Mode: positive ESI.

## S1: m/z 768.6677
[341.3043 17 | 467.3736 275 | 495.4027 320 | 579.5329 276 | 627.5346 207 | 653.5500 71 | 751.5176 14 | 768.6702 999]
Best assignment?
Best ion formula, uncertain: C46H90NO7+. RT 525 s.
Fragment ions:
- m/z 768.6702 C46H90NO7+ (precursor)
- m/z 579.5329 C37H71O4+
- m/z 495.4027 C30H55O5+
- m/z 467.3736 C28H51O5+
- m/z 341.3043 C21H41O3+

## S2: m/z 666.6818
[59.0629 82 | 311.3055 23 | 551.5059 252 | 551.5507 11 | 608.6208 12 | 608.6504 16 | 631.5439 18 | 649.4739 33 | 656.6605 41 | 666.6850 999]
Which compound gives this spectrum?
Reads as inorganic or metal-containing ion. RT 533 s.

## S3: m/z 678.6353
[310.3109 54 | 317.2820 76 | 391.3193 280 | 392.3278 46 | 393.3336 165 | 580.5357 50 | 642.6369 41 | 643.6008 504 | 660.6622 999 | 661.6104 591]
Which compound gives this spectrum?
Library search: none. No formula scored well. Neutral losses: NH3 to 661.6104, H2O + NH3 to 643.6008. RT 543 s.

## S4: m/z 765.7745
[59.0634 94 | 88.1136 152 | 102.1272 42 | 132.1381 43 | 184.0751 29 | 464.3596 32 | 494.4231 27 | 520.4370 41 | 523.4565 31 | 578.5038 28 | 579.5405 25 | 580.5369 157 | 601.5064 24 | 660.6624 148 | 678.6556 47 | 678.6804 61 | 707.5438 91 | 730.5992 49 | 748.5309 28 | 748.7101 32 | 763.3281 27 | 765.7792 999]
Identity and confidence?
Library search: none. No formula scored well. Low-mass fragments fit 132.1381 C7H18NO+, 102.1272 C6H16N+. RT 560 s.

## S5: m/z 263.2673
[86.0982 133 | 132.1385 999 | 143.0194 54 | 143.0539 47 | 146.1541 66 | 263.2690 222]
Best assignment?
Best ion formula, uncertain: C14H35N2O2+. RT 584 s.
Fragment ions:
- m/z 263.2690 C14H35N2O2+ (precursor)
- m/z 146.1541 C8H20NO+
- m/z 132.1385 C7H18NO+

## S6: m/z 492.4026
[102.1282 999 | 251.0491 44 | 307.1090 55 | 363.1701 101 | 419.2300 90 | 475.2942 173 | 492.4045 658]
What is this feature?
Best ion formula, uncertain: C30H54NO4+. This spectrum alone may not be enough to confirm it. RT 584 s.

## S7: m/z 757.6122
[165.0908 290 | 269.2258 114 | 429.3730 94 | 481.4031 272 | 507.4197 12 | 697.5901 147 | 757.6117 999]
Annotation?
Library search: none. Formula candidates: C51H81O4+ 0.27. Neutral losses: C2H4O2 to 697.5901. RT 592 s.

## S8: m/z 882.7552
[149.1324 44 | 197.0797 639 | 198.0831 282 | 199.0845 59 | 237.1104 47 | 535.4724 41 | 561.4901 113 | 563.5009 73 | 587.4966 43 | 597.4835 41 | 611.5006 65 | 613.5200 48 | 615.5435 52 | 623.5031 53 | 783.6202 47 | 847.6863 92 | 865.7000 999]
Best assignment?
Ion formula C56H100NO6+; adduct and structure open. RT 597 s.

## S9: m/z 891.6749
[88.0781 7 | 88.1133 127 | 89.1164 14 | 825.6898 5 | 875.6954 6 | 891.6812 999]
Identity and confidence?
Best ion formula, uncertain: C55H96KO6+. This ion alone may not settle the call. RT 602 s.

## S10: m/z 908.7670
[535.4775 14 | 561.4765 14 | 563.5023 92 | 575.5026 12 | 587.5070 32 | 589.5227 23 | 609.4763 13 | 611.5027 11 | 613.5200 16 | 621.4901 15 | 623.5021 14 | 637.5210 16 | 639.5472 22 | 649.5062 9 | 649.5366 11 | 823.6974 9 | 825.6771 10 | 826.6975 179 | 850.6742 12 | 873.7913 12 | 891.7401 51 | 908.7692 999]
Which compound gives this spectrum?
Ion formula C58H102NO6+; adduct and structure open. RT 603 s.

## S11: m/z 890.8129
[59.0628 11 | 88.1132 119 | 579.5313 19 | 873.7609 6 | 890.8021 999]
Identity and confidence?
Best ion formula, uncertain: C56H108NO6+. A better scan would help confirm this. RT 608 s.

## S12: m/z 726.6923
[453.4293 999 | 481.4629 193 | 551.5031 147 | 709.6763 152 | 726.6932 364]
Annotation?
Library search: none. Formula candidates: C45H92NO5+ 0.37; C52H88N+ 0.30. RT 609 s.

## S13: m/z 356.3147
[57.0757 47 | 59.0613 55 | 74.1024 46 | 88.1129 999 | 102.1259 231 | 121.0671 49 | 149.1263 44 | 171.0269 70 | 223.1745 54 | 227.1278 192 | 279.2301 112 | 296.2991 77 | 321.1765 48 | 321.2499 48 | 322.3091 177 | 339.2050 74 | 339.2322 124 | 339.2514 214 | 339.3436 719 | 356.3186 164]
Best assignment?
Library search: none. No formula scored well. Low-mass fragments fit 88.1129 C5H14N+, 59.0613 C2H7N2+. RT 614 s.

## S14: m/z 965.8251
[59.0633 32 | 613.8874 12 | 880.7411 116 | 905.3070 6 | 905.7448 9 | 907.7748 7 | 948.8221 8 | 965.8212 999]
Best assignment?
Best ion formula, uncertain: C61H109N2O6+. This ion alone may not settle the call. RT 621 s.
Fragment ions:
- m/z 965.8212 C61H109N2O6+ (precursor)
- m/z 907.7748 C59H103O6+
- m/z 880.7411 C56H98NO6+

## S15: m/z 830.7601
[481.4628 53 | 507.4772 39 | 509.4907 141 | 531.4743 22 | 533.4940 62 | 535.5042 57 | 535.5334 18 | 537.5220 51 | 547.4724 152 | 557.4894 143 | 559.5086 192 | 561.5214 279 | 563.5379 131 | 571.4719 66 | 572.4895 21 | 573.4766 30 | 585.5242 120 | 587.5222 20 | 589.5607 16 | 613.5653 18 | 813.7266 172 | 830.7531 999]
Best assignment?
Ion C53H100NO5+, likely [M+NH4]+ of C53H96O5; structure open. RT 622 s.
Fragment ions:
- m/z 830.7531 C53H100NO5+ (precursor)
- m/z 813.7266 C53H97O5+
- m/z 585.5242 C39H69O3+
- m/z 573.4766 C36H63NO4+•
- m/z 563.5379 C37H71O3+
- m/z 561.5214 C37H69O3+
- m/z 559.5086 C37H67O3+
- m/z 557.4894 C37H65O3+
- m/z 547.4724 C35H63O4+
- m/z 537.5220 C35H69O3+
- m/z 535.5042 C35H67O3+
- m/z 533.4940 C35H65O3+
- m/z 531.4743 C35H63O3+
- m/z 509.4907 C33H65O3+
- m/z 507.4772 C33H63O3+
- m/z 481.4628 C31H61O3+

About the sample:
Organism or sample type: Homo sapiens
Genotype: ACADM knockdown (shACADM6)
Material: cultured cells
Strain: GSC 8-11
Title: Metabolomics Workbench ST000819 - GNPS - Looking for changes in lipid levels with knock out of ACADM (shACADM) (part II)
Keywords: Metabolomics Workbench, ST000819, MS analysis
